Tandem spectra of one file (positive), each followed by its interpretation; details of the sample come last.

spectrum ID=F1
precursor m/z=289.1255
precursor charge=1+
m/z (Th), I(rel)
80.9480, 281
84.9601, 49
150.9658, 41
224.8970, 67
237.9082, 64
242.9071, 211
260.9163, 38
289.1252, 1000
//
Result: The ion is C11H22NaO7+. This ion alone may not settle the call. RT = 4.3 min

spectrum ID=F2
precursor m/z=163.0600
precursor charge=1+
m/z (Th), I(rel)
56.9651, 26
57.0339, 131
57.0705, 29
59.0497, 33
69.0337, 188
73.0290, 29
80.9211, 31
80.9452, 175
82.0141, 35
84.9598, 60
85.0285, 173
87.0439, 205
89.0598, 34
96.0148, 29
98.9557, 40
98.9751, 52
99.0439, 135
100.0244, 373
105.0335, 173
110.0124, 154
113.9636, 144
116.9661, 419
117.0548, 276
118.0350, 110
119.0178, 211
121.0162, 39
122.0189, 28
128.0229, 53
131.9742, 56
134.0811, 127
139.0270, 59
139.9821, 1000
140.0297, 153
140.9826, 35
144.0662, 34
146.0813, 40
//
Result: Ion formula probably C6H11O5+. Some main peaks are unassigned, so the spectrum may be mixed. RT = 4.5 min

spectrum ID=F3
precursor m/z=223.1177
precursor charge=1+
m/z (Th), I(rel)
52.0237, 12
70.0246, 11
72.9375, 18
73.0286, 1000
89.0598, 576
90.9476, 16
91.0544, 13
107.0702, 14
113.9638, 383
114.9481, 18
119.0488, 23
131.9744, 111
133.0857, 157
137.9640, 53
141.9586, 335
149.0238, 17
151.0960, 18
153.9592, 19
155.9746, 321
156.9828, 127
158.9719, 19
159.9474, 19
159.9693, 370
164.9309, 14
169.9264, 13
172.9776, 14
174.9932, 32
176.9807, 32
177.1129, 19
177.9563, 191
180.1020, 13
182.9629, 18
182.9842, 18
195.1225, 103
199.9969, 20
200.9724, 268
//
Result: [M+H]+ of C9H18O6, probably 2-[2-[2-(2-hydroxyethoxy)ethoxy]ethoxy]ethyl formate, O=COCCOCCOCCOCCO. Some main peaks are unassigned, so the spectrum may be mixed. RT = 4.4 min

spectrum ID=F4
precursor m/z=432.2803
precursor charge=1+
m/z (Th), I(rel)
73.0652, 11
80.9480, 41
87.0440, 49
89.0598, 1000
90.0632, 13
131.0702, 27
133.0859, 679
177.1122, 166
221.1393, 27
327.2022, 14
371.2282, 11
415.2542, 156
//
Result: [M+NH4]+ of C18H38O10, probably Nonaethylene glycol, OCCOCCOCCOCCOCCOCCOCCOCCOCCO. Likely class: Organooxygen compounds. RT = 4.4 min.
Ranked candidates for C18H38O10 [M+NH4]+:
  Nonaethylene glycol, OCCOCCOCCOCCOCCOCCOCCOCCOCCO 0.88
  none of these 0.12
Peak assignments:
  415.2542: C18H39O10+ (loss of NH3)
  177.1122: C8H17O4+ from *CCOCCOCCOCCO
  89.0598: C4H9O2+ from *CCOCCO
  87.0440: C4H7O2+

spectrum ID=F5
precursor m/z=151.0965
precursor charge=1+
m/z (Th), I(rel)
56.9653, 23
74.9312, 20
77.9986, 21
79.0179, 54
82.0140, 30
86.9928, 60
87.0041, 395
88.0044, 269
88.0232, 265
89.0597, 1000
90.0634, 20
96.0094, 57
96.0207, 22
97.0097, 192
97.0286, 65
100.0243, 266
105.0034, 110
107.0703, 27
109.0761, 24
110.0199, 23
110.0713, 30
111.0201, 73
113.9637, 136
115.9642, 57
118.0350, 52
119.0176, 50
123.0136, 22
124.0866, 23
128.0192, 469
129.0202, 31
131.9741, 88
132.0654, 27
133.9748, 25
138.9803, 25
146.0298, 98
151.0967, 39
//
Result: [M+H]+ of C6H14O4; a weak lead is Triethylene glycol, OCCOCCOCCO or something close to it. Some main peaks are unassigned, so the spectrum may be mixed. RT = 4.3 min

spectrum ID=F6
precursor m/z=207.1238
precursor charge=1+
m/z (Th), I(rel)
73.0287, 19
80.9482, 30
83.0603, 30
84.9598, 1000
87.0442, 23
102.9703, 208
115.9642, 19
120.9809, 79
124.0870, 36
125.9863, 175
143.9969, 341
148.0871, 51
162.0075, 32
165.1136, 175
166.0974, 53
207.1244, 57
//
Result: Ion formula probably C10H15N4O+. The call may need more than this one scan. Some main peaks are unassigned, so the spectrum may be mixed. RT = 4.4 min

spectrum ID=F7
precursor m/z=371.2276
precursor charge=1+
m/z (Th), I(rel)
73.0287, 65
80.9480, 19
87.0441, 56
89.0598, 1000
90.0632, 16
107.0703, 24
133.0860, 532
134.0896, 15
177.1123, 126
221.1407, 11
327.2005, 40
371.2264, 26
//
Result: Tentatively Octaethylene glycol, OCCOCCOCCOCCOCCOCCOCCOCCO (C16H34O9, [M+H]+). RT = 4.3 min.
Ranked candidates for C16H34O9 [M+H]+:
  Octaethylene glycol, OCCOCCOCCOCCOCCOCCOCCOCCO 0.66
  none of these 0.34
Peak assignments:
  371.2264: C16H35O9+ (precursor)
  177.1123: C8H17O4+ (loss of C8H18O5)
  89.0598: C4H9O2+
  87.0441: C4H7O2+
  73.0287: C3H5O2+

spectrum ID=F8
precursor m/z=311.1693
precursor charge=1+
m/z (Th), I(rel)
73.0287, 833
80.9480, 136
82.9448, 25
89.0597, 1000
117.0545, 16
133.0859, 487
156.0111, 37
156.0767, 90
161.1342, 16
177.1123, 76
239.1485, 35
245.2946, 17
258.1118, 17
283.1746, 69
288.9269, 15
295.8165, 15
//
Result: [M+H]+ of C13H26O8, probably O=COCCOCCOCCOCCOCCOCCO. Likely class: Carboxylic acids and derivatives. RT = 4.4 min.
Ranked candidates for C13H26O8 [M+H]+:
  O=COCCOCCOCCOCCOCCOCCO 0.71
  O=C(O)CCOCCOCCOCCOCCOCCO 0.03
  none of these 0.26
Peak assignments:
  283.1746: C12H27O7+ (loss of CO)
  177.1123: C8H17O4+ from *CCOCCOCCOCCO
  89.0597: C4H9O2+ from *CCOCCO
  73.0287: C3H5O2+

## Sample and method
Acquired on: Q Exactive
Run type: blank
Method: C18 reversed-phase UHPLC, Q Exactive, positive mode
Data set: EMP 500 Metabolomics
Keywords: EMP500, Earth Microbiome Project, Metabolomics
